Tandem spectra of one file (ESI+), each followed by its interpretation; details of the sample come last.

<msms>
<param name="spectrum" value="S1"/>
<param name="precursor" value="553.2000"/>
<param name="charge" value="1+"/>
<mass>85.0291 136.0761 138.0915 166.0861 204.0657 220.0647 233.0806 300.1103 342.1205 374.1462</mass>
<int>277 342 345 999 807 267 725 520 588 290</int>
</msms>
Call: By mass alone: 136.0761 C8H10NO+, 85.0291 C4H5O2+. Observed at 2.4 min.

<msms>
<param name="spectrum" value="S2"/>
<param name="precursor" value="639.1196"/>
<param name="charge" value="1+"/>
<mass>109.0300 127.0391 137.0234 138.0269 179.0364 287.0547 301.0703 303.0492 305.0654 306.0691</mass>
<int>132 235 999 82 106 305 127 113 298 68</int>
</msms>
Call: Ion C27H27O18+, likely [M+H]+ of C27H26O18; structure open. Observed at 2.4 min.
Assigned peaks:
305.0654 C15H13O7+
303.0492 C15H11O7+
301.0703 C16H13O6+
287.0547 C15H11O6+
137.0234 C7H5O3+
127.0391 C6H7O3+
Structure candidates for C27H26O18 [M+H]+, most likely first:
O=C(O)CC(=O)OCC1OC(OC2=C(c3ccc(O)c(O)c3)OC3C=C(O)C=C(O)C3C2=O)C(O)C(OC(=O)CC(=O)O)C1O (in silico) (0.10)
O=C(O)CC(=O)OCC1OC(OC2=C(c3ccc(O)c(O)c3)OC3C=C(O)C=C(O)C3C2=O)C(O)C(O)C1OC(=O)CC(=O)O (in silico) (0.05)
something else (0.85)

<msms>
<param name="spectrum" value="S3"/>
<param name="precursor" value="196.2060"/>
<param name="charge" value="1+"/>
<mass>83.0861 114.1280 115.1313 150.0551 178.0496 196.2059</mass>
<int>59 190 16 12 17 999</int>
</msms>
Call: [M+H]+ of C13H25N, probably N,N-Dicyclohexylmethylamine, CN(C1CCCCC1)C1CCCCC1. Class: Organonitrogen compounds. Observed at 2.5 min.
Assigned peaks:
196.2059 precursor
114.1280 C7H16N+ from *N(C)C1CCCCC1
83.0861 C6H11+ from *C1CCCCC1
Structure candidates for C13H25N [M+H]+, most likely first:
N,N-Dicyclohexylmethylamine, CN(C1CCCCC1)C1CCCCC1 (0.88)
N-hept-6-enylcyclohexanamine, C=CCCCCCNC1CCCCC1 (0.05)
something else (0.07)

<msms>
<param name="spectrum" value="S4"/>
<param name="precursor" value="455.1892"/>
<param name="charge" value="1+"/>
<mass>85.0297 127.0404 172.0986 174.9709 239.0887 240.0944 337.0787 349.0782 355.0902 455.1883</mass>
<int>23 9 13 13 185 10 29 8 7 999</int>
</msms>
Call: Ion formula probably C20H32NaO10+. Another ion of the same compound would help confirm this. Observed at 2.5 min.
Assigned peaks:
455.1883 precursor
239.0887 C10H16NaO5+

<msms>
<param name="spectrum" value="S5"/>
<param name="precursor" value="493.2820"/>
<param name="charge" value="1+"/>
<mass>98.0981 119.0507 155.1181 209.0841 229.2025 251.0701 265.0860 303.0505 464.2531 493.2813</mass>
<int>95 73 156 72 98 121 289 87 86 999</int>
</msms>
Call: Ion C28H37N4O4+, likely [M+H]+ of C28H36N4O4; structure open. A better scan would help confirm this. Observed at 2.5 min.
Assigned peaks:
493.2813 precursor
265.0860 C17H13O3+
251.0701 C16H11O3+
229.2025 C11H25N4O+
209.0841 C14H11NO+•
155.1181 C8H15N2O+
Structure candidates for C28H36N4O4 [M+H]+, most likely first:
O=C1C2c3cc(ccc3OC2c2ccc(O)cc2)C2CC(O)=NCCCN1CCCCNCCCN2 (0.28)
O=C1CC2NCCCNCCCCN(CCCN1)C(=O)C=Cc1ccc(O)c(c1)Oc1ccc2cc1 (0.08)
O=C1CC2NCCCNCCCCN(CCCN1)C(=O)C1c3c(cccc32)OC1c1ccc(O)cc1 (0.04)
something else (0.60)

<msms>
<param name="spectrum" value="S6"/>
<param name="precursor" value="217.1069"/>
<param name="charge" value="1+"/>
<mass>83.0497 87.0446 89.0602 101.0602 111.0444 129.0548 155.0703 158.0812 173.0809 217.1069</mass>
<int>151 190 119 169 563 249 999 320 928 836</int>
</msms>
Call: [M+H]+ of C10H16O5; a weak lead is Lactone G (AA-DEG), O=C1CCCCC(=O)OCCOCCO1 or something close to it. Observed at 2.5 min.
Assigned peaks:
217.1069 precursor
173.0809 C8H13O4+ (C2H4O lost)
155.0703 C8H11O3+ (C2H6O2 lost)
129.0548 C6H9O3+ (C4H8O2 lost)
111.0444 C6H7O2+
101.0602 C5H9O2+
89.0602 C4H9O2+
87.0446 C4H7O2+
83.0497 C5H7O+
Structure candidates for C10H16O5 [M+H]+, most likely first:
Lactone G (AA-DEG), O=C1CCCCC(=O)OCCOCCO1 (0.31)
something else (0.69)

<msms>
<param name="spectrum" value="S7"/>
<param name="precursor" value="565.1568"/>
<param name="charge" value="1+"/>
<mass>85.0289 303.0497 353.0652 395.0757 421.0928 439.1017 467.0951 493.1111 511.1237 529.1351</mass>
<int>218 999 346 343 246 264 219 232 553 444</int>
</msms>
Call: Likely O=c1cc(-c2ccc(O)cc2)oc2c(C3OC(CO)C(O)C(O)C3O)c(O)c(C3OC(CO)C(O)C3O)c(O)c12 or a close isomer (C26H28O14, [M+H]+). Class: Flavonoids. A better scan would help confirm this. Observed at 2.5 min.
Assigned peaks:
529.1351 C26H25O12+ (2 H2O lost)
511.1237 C26H23O11+ (3 H2O lost)
439.1017 C23H19O9+
421.0928 C23H17O8+
353.0652 C19H13O7+
303.0497 C15H11O7+
85.0289 C4H5O2+

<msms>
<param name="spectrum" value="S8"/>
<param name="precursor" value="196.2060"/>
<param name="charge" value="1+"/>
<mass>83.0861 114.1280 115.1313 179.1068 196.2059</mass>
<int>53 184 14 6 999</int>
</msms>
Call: [M+H]+ of C13H25N, probably N,N-Dicyclohexylmethylamine, CN(C1CCCCC1)C1CCCCC1. Class: Organonitrogen compounds. Observed at 2.5 min.
Assigned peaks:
196.2059 precursor
114.1280 C7H16N+ from *N(C)C1CCCCC1
83.0861 C6H11+ from *C1CCCCC1
Structure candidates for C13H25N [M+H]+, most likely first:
N,N-Dicyclohexylmethylamine, CN(C1CCCCC1)C1CCCCC1 (0.88)
N-hept-6-enylcyclohexanamine, C=CCCCCCNC1CCCCC1 (0.05)
something else (0.07)

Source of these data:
Sample origin: Zea mays
MS platform: Q-Exactive
Health: healthy
Method: Q-Exactive LC-MS/MS
Dataset: 3D-Maize I
Accession: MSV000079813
